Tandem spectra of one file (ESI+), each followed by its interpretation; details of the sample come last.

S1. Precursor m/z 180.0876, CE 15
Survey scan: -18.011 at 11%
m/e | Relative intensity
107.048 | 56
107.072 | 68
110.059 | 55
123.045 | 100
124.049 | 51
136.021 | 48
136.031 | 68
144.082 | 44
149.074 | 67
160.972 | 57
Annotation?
Tentative composition C7H10N5O+. This scan alone may not settle the call. Some main peaks are unassigned, so the spectrum may be mixed. Retention 1.2 min.

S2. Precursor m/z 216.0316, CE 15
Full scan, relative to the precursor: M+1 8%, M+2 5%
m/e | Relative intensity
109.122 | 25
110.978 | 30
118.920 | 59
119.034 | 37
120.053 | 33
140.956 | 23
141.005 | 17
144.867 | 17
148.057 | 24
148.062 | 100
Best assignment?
Tentative composition C8H10NO4S+. This scan alone may not settle the call. Some main peaks are unassigned, so the spectrum may be mixed. Retention 1.2 min.

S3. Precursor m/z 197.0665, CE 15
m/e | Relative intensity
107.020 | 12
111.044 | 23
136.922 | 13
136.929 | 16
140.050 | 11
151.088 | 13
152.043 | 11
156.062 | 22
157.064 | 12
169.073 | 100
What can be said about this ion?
Likely formula C7H8N4O3 ([M+H]+, ion C7H9N4O3+). Retention 1.3 min.

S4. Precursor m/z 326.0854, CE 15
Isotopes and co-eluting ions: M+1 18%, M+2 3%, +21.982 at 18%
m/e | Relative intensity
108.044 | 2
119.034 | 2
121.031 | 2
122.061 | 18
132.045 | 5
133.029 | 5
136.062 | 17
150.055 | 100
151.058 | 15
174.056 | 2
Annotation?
Likely formula C14H15NO8 ([M+H]+, ion C14H16NO8+). Likely class: Organooxygen compounds. Retention 1.4 min.
Assigned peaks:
  150.055 C8H8NO2+ (loss of C6H8O6)
  133.029 C8H5O2+ (loss of C6H11NO6)
  132.045 C8H6NO+ (loss of C6H10O7)
  122.061 C7H8NO+

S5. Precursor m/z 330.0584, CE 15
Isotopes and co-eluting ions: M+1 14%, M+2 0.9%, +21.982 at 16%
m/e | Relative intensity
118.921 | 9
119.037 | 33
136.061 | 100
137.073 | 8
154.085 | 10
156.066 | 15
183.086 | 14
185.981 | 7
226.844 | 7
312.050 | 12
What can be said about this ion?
Tentative composition C10H13N5O6P+. Retention 1.4 min.

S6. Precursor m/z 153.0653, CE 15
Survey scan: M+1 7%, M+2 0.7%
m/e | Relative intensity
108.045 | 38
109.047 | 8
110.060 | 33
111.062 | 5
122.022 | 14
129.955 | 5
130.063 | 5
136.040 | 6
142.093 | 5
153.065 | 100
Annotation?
[M+H]+ of C7H8N2O2, probably N1-Methyl-2-pyridone-5-carboxamide, Cn1cc(C(N)=O)ccc1=O. This scan alone may not settle the call. Retention 1.5 min.
Assigned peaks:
  153.065 C7H9N2O2+ precursor
  136.040 C7H6NO2+ (loss of NH3)
  110.060 C6H8NO+ (loss of HNCO)
  108.045 C6H6NO+ (loss of CH3NO)
Chance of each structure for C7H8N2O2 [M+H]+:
  N1-Methyl-2-pyridone-5-carboxamide, Cn1cc(C(N)=O)ccc1=O (0.79)
  none of these (0.21)

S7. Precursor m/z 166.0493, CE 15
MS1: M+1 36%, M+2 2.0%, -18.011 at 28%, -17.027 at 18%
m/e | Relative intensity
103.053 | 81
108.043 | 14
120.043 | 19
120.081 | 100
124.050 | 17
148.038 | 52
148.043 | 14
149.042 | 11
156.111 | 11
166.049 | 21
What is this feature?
Mass differences fit H2O to 148.038, CH2O2 to 120.043. Retention 1.5 min.

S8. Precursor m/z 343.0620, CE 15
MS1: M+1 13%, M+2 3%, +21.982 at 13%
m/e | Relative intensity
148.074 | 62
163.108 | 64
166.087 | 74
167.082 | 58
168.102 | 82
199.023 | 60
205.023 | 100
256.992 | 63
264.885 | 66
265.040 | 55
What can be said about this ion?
Formula candidates: C12H16N4O4PS+ 0.10. Retention 1.6 min.

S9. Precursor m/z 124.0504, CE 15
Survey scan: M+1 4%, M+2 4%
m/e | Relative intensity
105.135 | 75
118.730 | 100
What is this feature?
The ion is C5H6N3O+. May be an in-source fragment. Some main peaks are unassigned, so the spectrum may be mixed. Retention 1.7 min.

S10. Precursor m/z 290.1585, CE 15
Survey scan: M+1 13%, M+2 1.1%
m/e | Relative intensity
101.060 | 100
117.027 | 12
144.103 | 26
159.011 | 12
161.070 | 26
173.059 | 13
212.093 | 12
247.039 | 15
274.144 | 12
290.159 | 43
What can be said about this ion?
Tentative composition C13H24NO6+. This scan alone may not settle the call. Retention 1.7 min.
Assigned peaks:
  290.159 C13H24NO6+ precursor
  212.093 C10H14NO4+ (loss of C3H10O2)
  173.059 C11H9O2+ (loss of C2H15NO4)
  144.103 C7H14NO2+ (loss of C6H10O4)
  101.060 C5H9O2+ (loss of C8H15NO4)

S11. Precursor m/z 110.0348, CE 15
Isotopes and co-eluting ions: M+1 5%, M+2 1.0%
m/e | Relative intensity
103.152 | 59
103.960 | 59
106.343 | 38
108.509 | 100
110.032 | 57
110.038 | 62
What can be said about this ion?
The ion is C4H4N3O+. May be an in-source fragment. Retention 1.8 min.

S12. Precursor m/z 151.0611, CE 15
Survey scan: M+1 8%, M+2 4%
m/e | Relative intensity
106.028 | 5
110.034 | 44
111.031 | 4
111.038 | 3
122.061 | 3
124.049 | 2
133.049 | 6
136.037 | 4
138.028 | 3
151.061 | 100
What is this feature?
The ion is C6H7N4O+. This scan alone may not settle the call. Retention 1.8 min.
Assigned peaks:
  151.061 C6H7N4O+ precursor
  110.034 C4H4N3O+ (loss of C2H3N)

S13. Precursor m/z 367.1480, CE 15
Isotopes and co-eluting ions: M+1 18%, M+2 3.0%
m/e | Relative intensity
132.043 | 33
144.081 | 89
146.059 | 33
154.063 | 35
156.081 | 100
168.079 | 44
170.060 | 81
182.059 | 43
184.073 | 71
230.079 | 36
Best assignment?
By mass alone: 144.081 C10H10N+. Retention 1.8 min.

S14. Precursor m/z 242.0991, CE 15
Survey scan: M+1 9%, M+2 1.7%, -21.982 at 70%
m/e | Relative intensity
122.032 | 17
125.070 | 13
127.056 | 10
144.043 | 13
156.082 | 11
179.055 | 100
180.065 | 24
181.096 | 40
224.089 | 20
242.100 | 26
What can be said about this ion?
[M+Na]+ of C9H17NO5, probably pantothenic acid, CC(C)(CO)C(O)C(=O)NCCC(=O)O. Another ion of the same compound would help confirm this. Retention 1.8 min.
Assigned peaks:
  242.100 C9H17NNaO5+ precursor
  224.089 C9H15NNaO4+ (loss of H2O)

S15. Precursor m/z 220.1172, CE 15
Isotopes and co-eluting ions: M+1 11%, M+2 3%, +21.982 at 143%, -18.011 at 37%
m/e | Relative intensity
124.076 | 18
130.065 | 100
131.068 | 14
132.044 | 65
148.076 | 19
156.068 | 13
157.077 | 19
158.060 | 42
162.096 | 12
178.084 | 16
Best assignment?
[M+H]+ of C9H17NO5, probably pantothenic acid, CC(C)(CO)C(O)C(=O)NCCC(=O)O. This scan alone may not settle the call. Retention 1.9 min.
Assigned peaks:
  148.076 C9H10NO+ (loss of H8O4)
  132.044 C8H6NO+ (loss of CH12O4)
  130.065 C9H8N+ (loss of H10O5)
  124.076 C7H10NO+ (loss of C2H8O4)
Chance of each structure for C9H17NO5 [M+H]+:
  pantothenic acid, CC(C)(CO)C(O)C(=O)NCCC(=O)O (0.75)
  3-[(2,4-dihydroxy-4-methylpentanoyl)amino]propanoic acid, CC(C)(O)CC(O)C(=O)NCCC(=O)O (0.03)
  none of these (0.22)

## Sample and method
Mass spectrometer: Waters SYNAPT G2-S
